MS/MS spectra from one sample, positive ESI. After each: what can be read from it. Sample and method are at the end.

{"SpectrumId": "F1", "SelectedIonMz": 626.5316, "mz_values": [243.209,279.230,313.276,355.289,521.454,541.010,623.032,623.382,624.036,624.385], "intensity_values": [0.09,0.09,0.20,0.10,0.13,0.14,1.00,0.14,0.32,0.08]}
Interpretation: Tentative composition C37H72NO6+. This ion alone may not settle the call. Some main peaks are unassigned, so the spectrum may be mixed. Elutes at 668 s.

{"SpectrumId": "F2", "SelectedIonMz": 647.4863, "mz_values": [293.211,295.224,355.283,381.300,419.278,559.435,560.435,561.446,645.491,647.486], "intensity_values": [0.10,0.06,0.08,0.04,0.04,0.07,0.04,0.04,0.04,1.00], "ion": ["C18H29O3+","C16H32NaO3+","C21H39O4+","C23H41O4+","","C35H59O5+ (C2H9NaO2 lost)","","","","C37H68NaO7+ precursor"]}
Interpretation: Tentative composition C37H68NaO7+. Elutes at 670 s.

{"SpectrumId": "F3", "SelectedIonMz": 527.4585, "mz_values": [130.064,158.060,159.091,160.075,161.080,177.101,178.105,509.447,524.606,527.453], "intensity_values": [0.09,0.08,0.78,1.00,0.08,0.60,0.14,0.24,0.24,0.16], "ion": ["C9H8N+","C10H8NO+","C10H11N2+","C10H10NO+","","C10H13N2O+","","","","C34H59N2O2+ precursor"]}
Interpretation: [M+H]+ of C34H58N2O2; probably N-lignoceroyl-5-hydroxytryptamide, CCCCCCCCCCCCCCCCCCCCCCCC(=O)NCCc1c[nH]c2ccc(O)cc12 or a near isomer. Likely class: Indoles and derivatives. Elutes at 673 s.
Chance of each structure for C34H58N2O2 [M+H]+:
- N-lignoceroyl-5-hydroxytryptamide, CCCCCCCCCCCCCCCCCCCCCCCC(=O)NCCc1c[nH]c2ccc(O)cc12 (79%)
- not listed (21%)

{"SpectrumId": "F4", "SelectedIonMz": 549.4133, "mz_values": [155.143,271.191,293.172,299.222,355.284,383.316,439.379,440.383,461.358,549.413], "intensity_values": [0.07,0.12,0.04,0.14,0.08,0.05,0.25,0.05,0.08,1.00], "ion": ["C10H19O+","C15H27O4+","","C17H31O4+","C21H39O4+","C23H43O4+","C27H51O4+","","C27H50NaO4+ (C4H8O2 lost)","C31H58NaO6+ precursor"]}
Interpretation: Tentative composition C31H58NaO6+. Elutes at 677 s.

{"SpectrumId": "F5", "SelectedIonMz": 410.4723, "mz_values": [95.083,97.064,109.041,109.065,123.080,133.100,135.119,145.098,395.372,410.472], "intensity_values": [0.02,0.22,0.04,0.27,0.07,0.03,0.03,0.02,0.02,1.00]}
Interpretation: Low-mass fragments fit 133.100 C10H13+, 109.065 C7H9O+. Elutes at 680 s.

{"SpectrumId": "F6", "SelectedIonMz": 601.4440, "mz_values": [297.207,299.221,319.193,407.318,409.327,491.407,492.416,513.395,514.388,601.444], "intensity_values": [0.07,0.06,0.04,0.03,0.05,0.10,0.04,0.05,0.03,1.00], "ion": ["","C17H31O4+","","","C23H46NaO4+","","C31H56O4+•","C33H53O4+ (C2H9NaO2 lost)","","C35H62NaO6+ precursor"]}
Interpretation: Tentative composition C35H62NaO6+. Elutes at 684 s.

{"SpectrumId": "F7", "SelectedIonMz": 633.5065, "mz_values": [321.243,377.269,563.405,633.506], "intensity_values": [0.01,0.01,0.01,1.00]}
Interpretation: Tentative composition C37H70NaO6+. This scan alone may not settle the call. Elutes at 688 s.

{"SpectrumId": "F8", "SelectedIonMz": 628.5523, "mz_values": [123.116,263.239,313.274,314.275,337.275,355.289,451.373,575.500,576.502,593.516], "intensity_values": [0.12,0.18,1.00,0.23,0.26,0.12,0.19,0.26,0.15,0.17], "ion": ["C9H15+","","C19H37O3+","","C24H35N+•","","","C37H67O4+ (2 H2O + NH3 lost)","",""]}
Interpretation: Tentative composition C37H74NO6+. This ion alone may not settle the call. Elutes at 689 s.

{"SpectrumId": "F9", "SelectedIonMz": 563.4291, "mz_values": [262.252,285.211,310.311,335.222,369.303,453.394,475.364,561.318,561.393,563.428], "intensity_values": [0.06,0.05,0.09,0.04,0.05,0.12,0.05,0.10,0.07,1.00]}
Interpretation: Composition C32H60NaO6+; not identified further. This scan alone may not settle the call. Elutes at 694 s.

{"SpectrumId": "F10", "SelectedIonMz": 675.5162, "mz_values": [293.208,321.240,355.286,383.317,409.335,447.304,587.466,588.475,673.501,675.518], "intensity_values": [0.08,0.12,0.05,0.04,0.03,0.03,0.08,0.04,0.08,1.00], "ion": ["","","","","","C25H44NaO5+","C37H63O5+ (C2H9NaO2 lost)","C37H64O5+•","","C39H72NaO7+ precursor"]}
Interpretation: Tentative composition C39H72NaO7+. Elutes at 697 s.

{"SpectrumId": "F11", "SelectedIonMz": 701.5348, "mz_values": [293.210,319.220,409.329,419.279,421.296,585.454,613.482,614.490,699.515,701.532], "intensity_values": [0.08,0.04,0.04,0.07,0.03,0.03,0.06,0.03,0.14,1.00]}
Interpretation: Tentative composition C41H74NaO7+. Elutes at 700 s.

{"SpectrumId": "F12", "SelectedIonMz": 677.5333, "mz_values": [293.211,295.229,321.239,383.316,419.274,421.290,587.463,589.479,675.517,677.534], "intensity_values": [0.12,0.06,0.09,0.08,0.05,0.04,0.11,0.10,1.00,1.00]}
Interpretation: Tentative composition C39H74NaO7+. Elutes at 702 s.

{"SpectrumId": "F13", "SelectedIonMz": 577.4443, "mz_values": [299.226,327.251,349.235,355.282,383.314,405.297,411.347,439.379,461.358,577.444], "intensity_values": [0.04,0.10,0.05,0.03,0.08,0.03,0.04,0.13,0.05,1.00], "ion": ["","C19H35O4+","C19H34NaO4+","","C23H43O4+","C23H42NaO4+","C25H47O4+","","C27H50NaO4+","C33H62NaO6+ precursor"]}
Interpretation: Composition C33H62NaO6+; not identified further. Likely class: Glycerolipids. Elutes at 704 s.

{"SpectrumId": "F14", "SelectedIonMz": 603.4596, "mz_values": [155.143,299.222,321.204,353.269,409.331,431.311,493.423,494.426,515.406,603.460], "intensity_values": [0.04,0.14,0.07,0.03,0.09,0.04,0.14,0.05,0.07,1.00], "ion": ["C10H19O+","","C19H29O4+","","C25H45O4+","C25H44NaO4+","","","","C35H64NaO6+ precursor"]}
Interpretation: Composition C35H64NaO6+; not identified further. Likely class: Glycerolipids. Elutes at 712 s.

{"SpectrumId": "F15", "SelectedIonMz": 629.4736, "mz_values": [263.236,303.226,327.251,328.262,349.230,407.312,519.438,520.441,563.468,629.474], "intensity_values": [0.05,0.05,0.17,0.06,0.09,0.06,0.10,0.06,0.05,1.00], "ion": ["C18H31O+","C18H32NaO2+","","","","","","","","C37H66NaO6+ precursor"]}
Interpretation: Tentative composition C37H66NaO6+. Elutes at 715 s.

{"SpectrumId": "F16", "SelectedIonMz": 649.5020, "mz_values": [155.070,264.267,299.226,327.248,495.439,517.422,523.479,647.452,649.500], "intensity_values": [0.09,0.08,0.06,0.06,0.16,0.05,0.05,0.07,1.00], "ion": ["C8H11O3+","","","C17H36NaO4+","","C31H58NaO4+","C35H64NaO+","","C37H70NaO7+ precursor"]}
Interpretation: Tentative composition C37H70NaO7+. Elutes at 719 s.

{"SpectrumId": "F17", "SelectedIonMz": 729.5635, "mz_values": [293.209,321.241,409.330,447.308,641.505,685.434,686.439,727.475,727.540,729.563], "intensity_values": [0.05,0.11,0.04,0.10,0.04,0.06,0.08,0.05,0.08,1.00], "ion": ["C18H29O3+","C20H33O3+","C25H45O4+","","C39H70NaO5+ (C4H8O2 lost)","","","","","C43H78NaO7+ precursor"]}
Interpretation: Tentative composition C43H78NaO7+. Elutes at 733 s.

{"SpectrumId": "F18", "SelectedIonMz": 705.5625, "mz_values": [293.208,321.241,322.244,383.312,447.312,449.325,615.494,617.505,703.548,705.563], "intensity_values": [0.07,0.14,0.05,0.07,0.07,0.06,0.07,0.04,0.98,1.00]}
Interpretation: Tentative composition C41H78NaO7+. This scan alone may not settle the call. Elutes at 740 s.

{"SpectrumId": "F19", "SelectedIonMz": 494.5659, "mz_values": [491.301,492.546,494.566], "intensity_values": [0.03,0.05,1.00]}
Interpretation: Tentative composition C34H72N+. Elutes at 745 s.

{"SpectrumId": "F20", "SelectedIonMz": 564.5346, "mz_values": [282.279,283.279,284.293,300.290,308.295,309.297,310.312,326.305,327.310,561.314], "intensity_values": [1.00,0.13,0.15,0.17,0.94,0.25,0.11,0.26,0.09,0.06], "ion": ["C18H36NO+","","C18H38NO+","C18H38NO2+","C20H38NO+","","","C20H40NO2+","",""]}
Interpretation: Likely formula C36H69NO3 ([M+H]+, ion C36H70NO3+). Likely class: Fatty Acyls. Elutes at 750 s.
Chance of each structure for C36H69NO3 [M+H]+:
- CCCCCCCCC=CCCCCCCCC(=O)OCCNC(=O)CCCCCCCCCCCCCCC (in silico) (10%)
- CCCCCCCCC=CCCCCCCCC(=O)NCCOC(=O)CCCCCCCCCCCCCCC (in silico) (9%)
- N-hexadecanoyl-N-(2-hydroxyethyl)octadec-9-enamide, CCCCCCCCC=CCCCCCCCC(=O)N(CCO)C(=O)CCCCCCCCCCCCCCC (5%)
- not listed (76%)

{"SpectrumId": "F21", "SelectedIonMz": 590.5538, "mz_values": [308.295,309.297,310.306,326.304,327.308,328.325], "intensity_values": [1.00,0.28,0.10,0.37,0.09,0.05], "ion": ["C20H38NO+","","","C20H40NO2+","",""]}
Interpretation: Tentatively 2-[(9Z)-octadecenoylamino]ethyl (9Z)-octadecenoate, CCCCCCCCC=CCCCCCCCC(=O)NCCOC(=O)CCCCCCCC=CCCCCCCCC or a related isomer (C38H71NO3, [M+H]+). Likely class: Fatty Acyls. Elutes at 753 s.
Chance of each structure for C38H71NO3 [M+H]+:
- 2-[(9Z)-octadecenoylamino]ethyl (9Z)-octadecenoate, CCCCCCCCC=CCCCCCCCC(=O)NCCOC(=O)CCCCCCCC=CCCCCCCCC (61%)
- not listed (39%)

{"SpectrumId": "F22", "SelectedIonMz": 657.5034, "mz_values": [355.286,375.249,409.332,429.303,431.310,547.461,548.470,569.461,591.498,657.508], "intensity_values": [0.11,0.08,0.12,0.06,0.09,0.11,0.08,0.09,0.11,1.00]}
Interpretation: Tentative composition C39H70NaO6+. This scan alone may not settle the call. Elutes at 754 s.

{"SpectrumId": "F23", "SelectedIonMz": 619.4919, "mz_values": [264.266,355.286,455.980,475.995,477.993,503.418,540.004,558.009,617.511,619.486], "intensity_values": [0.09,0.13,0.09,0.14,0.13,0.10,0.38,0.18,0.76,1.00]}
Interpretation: Composition C36H68NaO6+; not identified further. This scan alone may not settle the call. Elutes at 767 s.

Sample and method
Source given for the study: food metagenome
Instrument: maXis
Study design: Untargeted LC-MS/MS metabolomics of a plate of diverse complex food samples from the Global FoodOmics project. Each run is a different food item extracted with ethanol; no treatment comparison is designed.
Preparation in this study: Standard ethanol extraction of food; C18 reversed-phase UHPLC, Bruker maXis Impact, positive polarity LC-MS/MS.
Sample metadata: material: food; method: C18 RP-UHPLC, positive polarity, maXis Impact; extract: ethanol
Data set: GFOP - Food - Plate9 complex
MassIVE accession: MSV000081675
